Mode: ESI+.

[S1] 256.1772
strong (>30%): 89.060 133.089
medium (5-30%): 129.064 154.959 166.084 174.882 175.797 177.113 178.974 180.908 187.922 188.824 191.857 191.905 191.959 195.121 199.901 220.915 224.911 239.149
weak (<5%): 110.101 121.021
Ion formula C10H26NO6+; adduct and structure open. Another ion of the same compound would help confirm this. Retention 339 s.

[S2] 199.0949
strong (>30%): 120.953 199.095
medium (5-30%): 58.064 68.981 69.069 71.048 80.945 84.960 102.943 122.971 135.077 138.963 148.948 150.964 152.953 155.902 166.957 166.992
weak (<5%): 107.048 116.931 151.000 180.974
Formula: undetermined. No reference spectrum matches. Retention 352 s.

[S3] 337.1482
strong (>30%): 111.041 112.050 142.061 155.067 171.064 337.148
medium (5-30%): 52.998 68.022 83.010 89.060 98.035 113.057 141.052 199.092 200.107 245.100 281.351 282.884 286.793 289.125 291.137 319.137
Losses from the precursor: H2O to 319.137. Candidate ion formulas, none certain: C12H26NaO9+, score 0.13. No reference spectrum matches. Retention 356 s.

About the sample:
Sample origin: Mus musculus
Instrument: 6545 Q-TOF LC/MS
Latitude and longitude as deposited: 40.00 N, 83.02 W
Health: ARDS model
Treatment: LPS ARDS plus IL10 engineered EVs
Extract: chloroform-methanol-water (1:3:1)
Material: bronchoalveolar lavage fluid
Project: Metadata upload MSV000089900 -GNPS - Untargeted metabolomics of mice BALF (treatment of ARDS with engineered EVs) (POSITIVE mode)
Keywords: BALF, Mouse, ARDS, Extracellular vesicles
